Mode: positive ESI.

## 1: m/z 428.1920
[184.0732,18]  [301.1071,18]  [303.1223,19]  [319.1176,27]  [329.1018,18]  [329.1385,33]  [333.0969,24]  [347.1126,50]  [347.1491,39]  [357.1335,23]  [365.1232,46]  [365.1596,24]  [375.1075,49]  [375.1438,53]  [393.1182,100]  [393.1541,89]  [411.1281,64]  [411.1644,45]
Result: Losses from the precursor: NH3 to 411.1644, H2O + NH3 to 393.1541. Assigned ions: 393.1541 C20H25O8+, 375.1438 C20H23O7+, 347.1126 C18H19O7+. Likely formula C20H26O9 ([M+NH4]+, ion C20H30NO9+). RT 4.1 min.

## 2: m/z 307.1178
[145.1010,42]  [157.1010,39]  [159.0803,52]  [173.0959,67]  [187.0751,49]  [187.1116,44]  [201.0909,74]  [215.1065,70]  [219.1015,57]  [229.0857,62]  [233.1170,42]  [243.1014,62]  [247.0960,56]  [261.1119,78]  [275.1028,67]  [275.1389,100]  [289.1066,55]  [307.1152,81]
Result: Losses from the precursor: H2O to 289.1066, CH2O2 to 261.1119, C2H4O2 to 247.0960, CH2O2 + H2O to 243.1014. Likely formula C16H18O6 ([M+H]+, ion C16H19O6+). RT 4.1 min.

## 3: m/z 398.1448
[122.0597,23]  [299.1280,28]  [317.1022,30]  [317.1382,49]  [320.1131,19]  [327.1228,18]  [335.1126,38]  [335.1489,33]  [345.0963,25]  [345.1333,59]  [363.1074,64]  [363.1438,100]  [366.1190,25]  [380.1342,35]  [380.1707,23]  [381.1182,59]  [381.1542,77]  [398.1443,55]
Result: Losses from the precursor: NH3 to 381.1182, H2O to 380.1342, CH4O to 366.1190, H2O + NH3 to 363.1074. The ion is C18H24NO9+. RT 4.1 min.

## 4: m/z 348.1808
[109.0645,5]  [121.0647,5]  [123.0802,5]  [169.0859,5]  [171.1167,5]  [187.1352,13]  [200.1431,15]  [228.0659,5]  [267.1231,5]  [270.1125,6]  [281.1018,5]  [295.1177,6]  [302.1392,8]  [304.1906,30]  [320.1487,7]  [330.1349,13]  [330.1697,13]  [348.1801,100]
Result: Losses from the precursor: H2O to 330.1697, C2H4 to 320.1487, CO2 to 304.1906, C2H6O to 302.1392. Best ion formula, uncertain: C19H26NO5+. RT 4.2 min.

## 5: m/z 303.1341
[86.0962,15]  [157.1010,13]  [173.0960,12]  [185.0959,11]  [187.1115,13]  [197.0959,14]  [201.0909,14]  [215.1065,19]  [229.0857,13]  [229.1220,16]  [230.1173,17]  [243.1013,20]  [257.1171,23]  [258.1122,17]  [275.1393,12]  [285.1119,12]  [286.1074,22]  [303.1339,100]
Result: Losses from the precursor: NH3 to 286.1074, CO to 275.1393, CH3NO to 258.1122. Best ion formula, uncertain: C16H19N2O4+. A better scan would help confirm this. RT 4.2 min.

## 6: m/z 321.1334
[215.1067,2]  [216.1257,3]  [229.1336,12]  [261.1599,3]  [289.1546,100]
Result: Likely formula C17H20O6 ([M+H]+, ion C17H21O6+). Much of the strong signal is not assigned to this ion. RT 4.2 min.

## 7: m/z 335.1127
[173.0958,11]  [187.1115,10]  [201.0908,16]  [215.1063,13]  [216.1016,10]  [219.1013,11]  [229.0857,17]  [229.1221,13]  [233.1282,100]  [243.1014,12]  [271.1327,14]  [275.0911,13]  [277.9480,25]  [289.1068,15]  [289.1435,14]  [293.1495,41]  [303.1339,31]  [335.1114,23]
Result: Losses from the precursor: CH2O2 to 289.1068, C2H4O2 to 275.0911. RT 4.2 min.

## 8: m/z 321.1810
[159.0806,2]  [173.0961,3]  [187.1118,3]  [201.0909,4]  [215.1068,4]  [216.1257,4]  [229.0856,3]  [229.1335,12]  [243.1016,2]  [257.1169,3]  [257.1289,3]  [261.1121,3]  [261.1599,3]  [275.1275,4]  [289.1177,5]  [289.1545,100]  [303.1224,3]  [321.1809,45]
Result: Losses from the precursor: CH4O to 289.1545. Best ion formula, uncertain: C17H25N2O4+. A better scan would help confirm this. RT 4.2 min.

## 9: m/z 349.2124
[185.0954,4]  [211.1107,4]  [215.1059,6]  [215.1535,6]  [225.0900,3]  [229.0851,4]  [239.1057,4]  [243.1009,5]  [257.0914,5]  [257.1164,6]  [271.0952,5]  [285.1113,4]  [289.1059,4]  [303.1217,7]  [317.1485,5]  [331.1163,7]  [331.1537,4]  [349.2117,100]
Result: Best ion formula, uncertain: C19H29N2O4+. This spectrum alone may not be enough to confirm it. RT 4.2 min.

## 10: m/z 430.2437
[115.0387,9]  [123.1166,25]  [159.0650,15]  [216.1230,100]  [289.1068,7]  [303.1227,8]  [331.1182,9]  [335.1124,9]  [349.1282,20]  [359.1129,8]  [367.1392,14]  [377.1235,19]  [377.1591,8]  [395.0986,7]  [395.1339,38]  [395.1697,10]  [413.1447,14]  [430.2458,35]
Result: Fragments with one fitting formula: 159.0650 C7H11O4+, 123.1166 C9H15+, 115.0387 C5H7O3+. RT 4.3 min.

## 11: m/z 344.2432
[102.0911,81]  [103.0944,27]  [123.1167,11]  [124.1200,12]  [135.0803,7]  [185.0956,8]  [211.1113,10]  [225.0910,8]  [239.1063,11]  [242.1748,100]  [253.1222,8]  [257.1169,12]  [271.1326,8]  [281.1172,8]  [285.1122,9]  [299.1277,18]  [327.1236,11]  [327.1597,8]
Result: Best ion formula, uncertain: C18H34NO5+. RT 4.3 min.

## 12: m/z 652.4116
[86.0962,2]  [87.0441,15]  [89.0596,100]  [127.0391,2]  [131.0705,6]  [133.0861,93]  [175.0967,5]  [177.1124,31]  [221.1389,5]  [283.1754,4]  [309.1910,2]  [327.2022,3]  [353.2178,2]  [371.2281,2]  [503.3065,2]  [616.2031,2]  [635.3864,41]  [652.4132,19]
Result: Peaks explained: 177.1124 C8H17O4+, 133.0861 C6H13O3+, 89.0596 C4H9O2+, 87.0441 C4H7O2+. Likely HO-PEG14-OH, OCCOCCOCCOCCOCCOCCOCCOCCOCCOCCOCCOCCOCCOCCO (C28H58O15, [M+NH4]+). Likely class: Organooxygen compounds. RT 4.3 min.
Possible structures for C28H58O15 [M+NH4]+ (probability): HO-PEG14-OH, OCCOCCOCCOCCOCCOCCOCCOCCOCCOCCOCCOCCOCCOCCO: 84%; something else: 16%

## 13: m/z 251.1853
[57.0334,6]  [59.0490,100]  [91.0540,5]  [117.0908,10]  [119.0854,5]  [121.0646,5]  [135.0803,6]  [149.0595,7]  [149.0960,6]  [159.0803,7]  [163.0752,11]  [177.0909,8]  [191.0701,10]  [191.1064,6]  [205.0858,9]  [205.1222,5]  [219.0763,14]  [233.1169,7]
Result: Likely formula C12H26O5 ([M+H]+, ion C12H27O5+). Likely class: Organooxygen compounds. A better scan would help confirm this. RT 4.3 min.
Possible structures for C12H26O5 [M+H]+ (probability): Tetrapropylene glycol, CC(O)COC(C)COC(C)COC(C)CO: 15%; something else: 85%

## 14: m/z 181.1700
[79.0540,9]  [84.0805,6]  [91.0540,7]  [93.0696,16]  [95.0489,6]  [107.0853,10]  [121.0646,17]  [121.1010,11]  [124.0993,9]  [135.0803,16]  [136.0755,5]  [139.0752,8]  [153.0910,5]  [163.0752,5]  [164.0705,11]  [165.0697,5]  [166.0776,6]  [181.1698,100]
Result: The ion is C11H21N2+. This ion alone may not settle the call. RT 4.4 min.

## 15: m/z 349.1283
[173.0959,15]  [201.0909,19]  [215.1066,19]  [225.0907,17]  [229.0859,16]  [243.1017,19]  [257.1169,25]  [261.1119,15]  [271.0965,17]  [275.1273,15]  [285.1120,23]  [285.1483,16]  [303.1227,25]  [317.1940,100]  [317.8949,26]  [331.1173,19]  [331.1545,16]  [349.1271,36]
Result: Losses from the precursor: H2O to 331.1173, CH2O2 to 303.1227, CH2O2 + H2O to 285.1120, C6H8O6 to 173.0959. Likely formula C18H20O7 ([M+H]+, ion C18H21O7+). RT 4.4 min.

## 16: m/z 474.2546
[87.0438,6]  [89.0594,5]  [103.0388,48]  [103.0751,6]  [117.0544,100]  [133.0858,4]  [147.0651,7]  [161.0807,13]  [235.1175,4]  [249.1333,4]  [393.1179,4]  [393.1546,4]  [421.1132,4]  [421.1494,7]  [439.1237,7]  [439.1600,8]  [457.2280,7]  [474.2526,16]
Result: Tentatively COC(=O)COCCOCCOCCOCCOCCOCCOCCOCC(=O)O (C19H36O12, [M+NH4]+). Likely class: Carboxylic acids and derivatives. RT 4.4 min.
Possible structures for C19H36O12 [M+NH4]+ (probability): COC(=O)COCCOCCOCCOCCOCCOCCOCCOCC(=O)O: 53%; something else: 47%

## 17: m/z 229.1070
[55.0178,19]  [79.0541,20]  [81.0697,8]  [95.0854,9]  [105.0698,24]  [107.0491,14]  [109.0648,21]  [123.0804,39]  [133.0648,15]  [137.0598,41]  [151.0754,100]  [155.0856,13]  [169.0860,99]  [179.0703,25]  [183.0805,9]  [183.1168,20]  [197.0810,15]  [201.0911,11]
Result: Losses from the precursor: CH4O to 197.0810, C2H4O2 to 169.0860. Assigned ions: 169.0860 C9H13O3+, 151.0754 C9H11O2+, 137.0598 C8H9O2+, 123.0804 C8H11O+. Likely formula C11H16O5 ([M+H]+, ion C11H17O5+). RT 4.4 min.

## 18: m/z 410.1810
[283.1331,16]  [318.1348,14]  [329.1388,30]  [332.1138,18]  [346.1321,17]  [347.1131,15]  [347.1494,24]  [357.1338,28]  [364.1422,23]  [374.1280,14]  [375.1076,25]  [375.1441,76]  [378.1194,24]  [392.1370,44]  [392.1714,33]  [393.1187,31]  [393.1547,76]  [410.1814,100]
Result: Losses from the precursor: NH3 to 393.1547, H2O + NH3 to 375.1441. Likely formula C20H24O8 ([M+NH4]+, ion C20H28NO8+). RT 4.4 min.

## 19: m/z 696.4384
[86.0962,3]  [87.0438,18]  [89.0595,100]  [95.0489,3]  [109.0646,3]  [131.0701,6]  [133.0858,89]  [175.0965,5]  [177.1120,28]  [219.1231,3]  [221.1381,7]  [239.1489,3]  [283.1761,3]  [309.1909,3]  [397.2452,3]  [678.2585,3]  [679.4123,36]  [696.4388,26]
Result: Main product ions: 221.1381 C10H21O5+, 177.1120 C8H17O4+, 133.0858 C6H13O3+, 131.0701 C6H11O3+, 89.0595 C4H9O2+, 87.0438 C4H7O2+. Likely HO-PEG15-OH, OCCOCCOCCOCCOCCOCCOCCOCCOCCOCCOCCOCCOCCOCCOCCO (C30H62O16, [M+NH4]+). Likely class: Organooxygen compounds. RT 4.4 min.
Possible structures for C30H62O16 [M+NH4]+ (probability): HO-PEG15-OH, OCCOCCOCCOCCOCCOCCOCCOCCOCCOCCOCCOCCOCCOCCOCCO: 86%; something else: 14%

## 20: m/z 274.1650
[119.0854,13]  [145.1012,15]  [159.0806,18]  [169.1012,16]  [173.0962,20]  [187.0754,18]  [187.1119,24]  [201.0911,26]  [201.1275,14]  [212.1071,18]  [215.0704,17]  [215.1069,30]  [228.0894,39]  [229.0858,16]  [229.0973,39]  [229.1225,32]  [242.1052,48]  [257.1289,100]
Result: The ion is C13H24NO5+. A better scan would help confirm this. Much of the strong signal is not assigned to this ion. RT 4.4 min.

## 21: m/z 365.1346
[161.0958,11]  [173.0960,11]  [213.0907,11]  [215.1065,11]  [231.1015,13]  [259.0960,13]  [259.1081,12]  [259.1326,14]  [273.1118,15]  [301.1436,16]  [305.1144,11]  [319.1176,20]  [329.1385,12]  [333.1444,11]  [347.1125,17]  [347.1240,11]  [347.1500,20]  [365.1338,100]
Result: Losses from the precursor: H2O to 347.1240. Best ion formula, uncertain: C17H21N2O7+. This spectrum alone may not be enough to confirm it. RT 4.4 min.

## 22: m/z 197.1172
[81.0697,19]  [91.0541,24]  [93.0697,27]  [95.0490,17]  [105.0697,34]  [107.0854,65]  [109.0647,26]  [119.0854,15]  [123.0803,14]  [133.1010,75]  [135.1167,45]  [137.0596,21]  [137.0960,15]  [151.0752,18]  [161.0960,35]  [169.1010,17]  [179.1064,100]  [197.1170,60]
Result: Losses from the precursor: H2O to 179.1064, 2 H2O to 161.0960, C2H6O to 151.0752, CH2O2 + H2O to 133.1010. [M+H]+ of C11H16O3; probably Loliolide, CC1(C)CC(O)CC2(C)OC(=O)C=C12 or a near isomer. Likely class: Benzofurans. RT 4.5 min.
Possible structures for C11H16O3 [M+H]+ (probability): Loliolide, CC1(C)CC(O)CC2(C)OC(=O)C=C12: 41%; something else: 59%

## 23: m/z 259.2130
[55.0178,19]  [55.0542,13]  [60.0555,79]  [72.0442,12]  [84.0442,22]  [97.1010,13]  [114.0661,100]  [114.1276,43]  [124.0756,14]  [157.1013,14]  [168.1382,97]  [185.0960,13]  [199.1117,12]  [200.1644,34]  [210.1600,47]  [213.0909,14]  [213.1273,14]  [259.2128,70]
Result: Likely formula C12H26N4O2 ([M+H]+, ion C12H27N4O2+). Likely class: Carboxylic acids and derivatives. RT 4.5 min.

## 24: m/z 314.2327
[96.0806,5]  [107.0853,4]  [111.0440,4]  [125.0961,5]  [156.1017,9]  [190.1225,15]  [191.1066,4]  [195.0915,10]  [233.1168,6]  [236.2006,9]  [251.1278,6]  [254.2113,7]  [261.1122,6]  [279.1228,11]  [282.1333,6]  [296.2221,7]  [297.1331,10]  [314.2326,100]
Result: Losses from the precursor: H2O to 296.2221, C2H4O2 to 254.2113. Fragments with one fitting formula: 156.1017 C8H14NO2+, 125.0961 C8H13O+, 111.0440 C6H7O2+, 107.0853 C8H11+, 96.0806 C6H10N+. RT 4.5 min.

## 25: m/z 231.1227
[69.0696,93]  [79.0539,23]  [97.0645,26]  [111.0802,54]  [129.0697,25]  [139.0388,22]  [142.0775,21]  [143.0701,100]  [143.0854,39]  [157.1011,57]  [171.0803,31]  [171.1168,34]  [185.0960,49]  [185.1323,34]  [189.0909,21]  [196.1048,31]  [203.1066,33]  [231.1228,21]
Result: Losses from the precursor: C6H10O5 to 69.0696. The ion is C11H19O5+. This ion alone may not settle the call. RT 4.5 min.

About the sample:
Instrument: Orbitrap Fusion Lumos
Study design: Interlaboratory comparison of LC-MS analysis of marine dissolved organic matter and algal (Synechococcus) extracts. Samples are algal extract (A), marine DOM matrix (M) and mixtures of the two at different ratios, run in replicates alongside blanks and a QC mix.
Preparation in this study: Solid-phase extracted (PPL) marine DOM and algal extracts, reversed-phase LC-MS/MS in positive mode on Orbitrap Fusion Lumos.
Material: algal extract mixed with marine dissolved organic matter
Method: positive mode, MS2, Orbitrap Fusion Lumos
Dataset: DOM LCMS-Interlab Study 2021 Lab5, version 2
